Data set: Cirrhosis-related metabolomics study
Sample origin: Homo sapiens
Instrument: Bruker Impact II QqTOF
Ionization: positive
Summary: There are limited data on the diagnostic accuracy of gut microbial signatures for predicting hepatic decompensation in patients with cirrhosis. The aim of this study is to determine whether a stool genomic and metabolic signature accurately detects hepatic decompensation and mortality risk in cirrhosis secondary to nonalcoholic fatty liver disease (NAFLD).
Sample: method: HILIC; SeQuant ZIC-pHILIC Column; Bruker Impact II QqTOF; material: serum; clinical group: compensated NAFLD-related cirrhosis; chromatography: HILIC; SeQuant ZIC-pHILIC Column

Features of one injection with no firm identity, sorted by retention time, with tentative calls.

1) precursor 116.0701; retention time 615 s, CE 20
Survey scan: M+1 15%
strong (>30%): 70.0650 [C4H8N+ (loss of CH2O2)] 72.0558 72.0810 [C4H10N+ (loss of CO2)] 76.0390 [C2H6NO2+ (loss of C3H4)] 101.0345
Annotation: C5H10NO2+; most likely C5H9NO2 as [M+H]+. No structure assigned. Confidence 0.72.
Candidates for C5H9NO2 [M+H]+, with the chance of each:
- 0.17 2-(propan-2-ylideneamino)acetic acid, CC(C)=NCC(=O)O
- 0.83 other

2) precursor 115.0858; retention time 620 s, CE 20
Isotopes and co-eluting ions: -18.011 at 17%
strong (>30%): 70.0652 [C4H8N+ (loss of CH3NO)]
medium (5-30%): 72.0557 72.0810 [C4H10N+ (loss of HNCO)] 76.0395 113.1070
weak (<5%): 68.0500 71.0691 101.0345
Annotation: C5H11N2O+; most likely C5H10N2O as [M+H]+. No structure assigned. Confidence 0.88.
Candidates, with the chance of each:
- 0.23 3-aminopiperidin-2-one, NC1CCCNC1=O as [M+H]+
- 0.18 Ornithine, NCCCC(N)C(=O)O as [M+H-H2O]+
- 0.11 prolinamide, NC(=O)C1CCCN1 as [M+H]+
- 0.48 other

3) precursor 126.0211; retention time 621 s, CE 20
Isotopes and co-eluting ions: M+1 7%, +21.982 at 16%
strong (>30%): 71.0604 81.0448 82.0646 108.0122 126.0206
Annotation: Composition C2H8NO3S+; not identified further. A better scan would help confirm this. Some main peaks are unassigned, so the spectrum may be mixed.

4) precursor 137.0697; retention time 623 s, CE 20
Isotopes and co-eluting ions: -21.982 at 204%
strong (>30%): 94.0654 [C6H8N+ (loss of HNCO)] 137.0701 [precursor]
medium (5-30%): 101.0240
Annotation: Composition C7H9N2O+; not identified further. A better scan would help confirm this. Confidence 0.96.

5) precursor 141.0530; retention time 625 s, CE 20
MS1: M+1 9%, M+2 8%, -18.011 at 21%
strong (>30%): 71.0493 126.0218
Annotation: Best ion formula, uncertain: C7H9O3+. This ion alone may not settle the call. Some main peaks are unassigned, so the spectrum may be mixed.

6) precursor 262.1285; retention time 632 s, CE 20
strong (>30%): 70.0647 [C4H8N+] 115.0863 116.0695 [C5H10NO2+]
Annotation: Best ion formula, uncertain: C11H20NO6+. Likely class: Carboxylic acids and derivatives. A better scan would help confirm this. Confidence 0.82.

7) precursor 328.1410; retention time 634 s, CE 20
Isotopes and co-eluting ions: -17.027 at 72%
strong (>30%): 148.0597 [C5H10NO4+] 264.1222 [C14H18NO4+ (loss of CH2O2 + H2O)] 292.1198 [C15H18NO5+ (loss of 2 H2O)] 310.1293 [C15H20NO6+ (loss of H2O)]
medium (5-30%): 102.0563 [C4H8NO2+] 130.0501 [C5H8NO3+]
Annotation: C15H22NO7+; most likely C15H21NO7 as [M+H]+. No structure assigned. Confidence 0.75.

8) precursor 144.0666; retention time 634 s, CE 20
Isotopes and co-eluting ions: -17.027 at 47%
strong (>30%): 84.0445 [C4H6NO+ (loss of C2H4O2)]
medium (5-30%): 102.0550 [C4H8NO2+ (loss of C2H2O)] 130.0499 [C5H8NO3+ (loss of CH2)]
Annotation: C6H10NO3+; most likely C6H9NO3 as [M+H]+. No structure assigned. A better scan would help confirm this. Confidence 0.86.

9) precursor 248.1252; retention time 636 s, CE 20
strong (>30%): 74.0600 [C3H8NO+] 130.0486 [C5H8NO3+] 147.0758 [C5H11N2O3+] 246.2046
Annotation: Best ion formula, uncertain: C9H18N3O5+. Confidence 0.77.

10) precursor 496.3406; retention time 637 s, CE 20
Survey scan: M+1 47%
strong (>30%): 104.1073 [C5H14NO+] 184.0715 [C5H15NO4P+] 496.3392 [precursor]
Annotation: Composition C24H51NO7P+; not identified further. Likely class: Glycerophospholipids. Confidence 1.00.

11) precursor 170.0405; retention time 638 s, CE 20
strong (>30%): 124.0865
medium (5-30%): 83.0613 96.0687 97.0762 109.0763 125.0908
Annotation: Best ion formula, uncertain: C5H9NNaO4+. Some main peaks are unassigned, so the spectrum may be mixed. The spectrum may be mixed.

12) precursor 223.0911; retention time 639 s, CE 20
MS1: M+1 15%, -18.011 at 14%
strong (>30%): 85.0290 [C4H5O2+] 97.0286 [C5H5O2+] 125.0587 144.0648 [C6H10NO3+ (loss of CH5NO3)]
Annotation: [M+H]+ of C7H14N2O6; best candidate, uncertain: NC(=O)NC1OC(CO)C(O)C(O)C1O. Likely class: Organooxygen compounds. A better scan would help confirm this. Confidence 0.60.
Candidates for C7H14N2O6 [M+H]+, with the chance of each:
- 0.60 NC(=O)NC1OC(CO)C(O)C(O)C1O
- 0.40 other

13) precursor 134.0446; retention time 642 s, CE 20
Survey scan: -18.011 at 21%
strong (>30%): 74.0235 [C2H4NO2+ (loss of C2H4O2)]
medium (5-30%): 88.0398 [C3H6NO2+ (loss of CH2O2)]
Annotation: [M+H]+ of C4H7NO4: Aspartic acid, NC(CC(=O)O)C(=O)O. Likely class: Carboxylic acids and derivatives. Confidence 0.93.
Candidates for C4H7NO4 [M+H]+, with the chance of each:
- 0.93 Aspartic acid, NC(CC(=O)O)C(=O)O
- 0.07 other

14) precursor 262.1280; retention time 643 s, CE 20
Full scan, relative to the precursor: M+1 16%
strong (>30%): 203.0524 [C8H11O6+ (loss of C3H9N)] 216.1216 [C10H18NO4+ (loss of CH2O2)]
Annotation: Best ion formula, uncertain: C11H20NO6+. Likely class: Carboxylic acids and derivatives. A better scan would help confirm this. Confidence 0.82.

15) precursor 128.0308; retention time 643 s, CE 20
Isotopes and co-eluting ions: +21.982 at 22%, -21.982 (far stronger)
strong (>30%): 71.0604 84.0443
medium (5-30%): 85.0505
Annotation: Best ion formula, uncertain: C3H7NNaO3+. This ion alone may not settle the call.

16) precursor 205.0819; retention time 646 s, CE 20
strong (>30%): 84.0445 [C4H6NO+] 85.0285 [C4H5O2+]
Annotation: C7H13N2O5+; most likely C7H12N2O5 as [M+H]+. No structure assigned. Likely class: Carboxylic acids and derivatives. A better scan would help confirm this. Confidence 0.93.

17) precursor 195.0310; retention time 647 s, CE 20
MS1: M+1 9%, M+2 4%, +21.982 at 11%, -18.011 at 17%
strong (>30%): 73.0284 [C3H5O2+] 105.0007 [C3H5O2S+ (loss of C3H6O3)]
medium (5-30%): 77.0057 [C2H5OS+]
Annotation: C6H11O5S+; most likely C6H10O5S as [M+H]+. No structure assigned. Confidence 0.97.
Candidates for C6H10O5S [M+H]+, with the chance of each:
- 0.41 3-(2-carboxyethylsulfinyl)propanoic acid, O=C(O)CCS(=O)CCC(=O)O
- 0.59 other

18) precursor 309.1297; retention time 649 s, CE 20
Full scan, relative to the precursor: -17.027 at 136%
strong (>30%): 292.1022 [C11H18NO8+ (loss of NH3)]
medium (5-30%): 84.0445 [C4H6NO+] 97.0291 [C5H5O2+] 293.1059
Annotation: C11H21N2O8+; most likely C11H20N2O8 as [M+H]+. No structure assigned. Likely class: Carboxylic acids and derivatives. A better scan would help confirm this. Confidence 0.93.
Candidates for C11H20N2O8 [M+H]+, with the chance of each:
- 0.37 NC(=O)CCC(NCC(=O)C(O)C(O)C(O)CO)C(=O)O
- 0.63 other

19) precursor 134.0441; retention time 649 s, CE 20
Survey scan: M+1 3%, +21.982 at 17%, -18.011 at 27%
strong (>30%): 74.0237 [C2H4NO2+ (loss of C2H4O2)] 88.0393 [C3H6NO2+ (loss of CH2O2)]
medium (5-30%): 70.0285 [C3H4NO+ (loss of CH2O2 + H2O)]
Annotation: [M+H]+ of C4H7NO4: Aspartic acid, NC(CC(=O)O)C(=O)O. Likely class: Carboxylic acids and derivatives. Confidence 0.93.
Candidates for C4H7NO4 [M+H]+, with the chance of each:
- 0.93 Aspartic acid, NC(CC(=O)O)C(=O)O
- 0.07 other

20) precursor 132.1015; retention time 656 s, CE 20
strong (>30%): 74.0233 [C2H4NO2+ (loss of C4H10)] 88.0396 [C3H6NO2+ (loss of C3H8)]
medium (5-30%): 86.0961 [C5H12N+ (loss of CH2O2)]
Annotation: C6H14NO2+; most likely C6H13NO2 as [M+H]+. No structure assigned. Confidence 0.73.

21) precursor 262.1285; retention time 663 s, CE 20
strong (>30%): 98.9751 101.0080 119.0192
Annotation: Best ion formula, uncertain: C11H20NO6+. This ion alone may not settle the call. Some main peaks are unassigned, so the spectrum may be mixed.

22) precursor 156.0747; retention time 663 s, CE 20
strong (>30%): 98.9753 110.0711 [C5H8N3+ (loss of CH2O2)]
Annotation: histidine, NC(Cc1c[nH]cn1)C(=O)O or a close isomer (C6H9N3O2, [M+H]+). Likely class: Carboxylic acids and derivatives. Confidence 0.93.
Candidates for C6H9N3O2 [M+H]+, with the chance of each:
- 0.47 histidine, NC(Cc1c[nH]cn1)C(=O)O
- 0.53 other
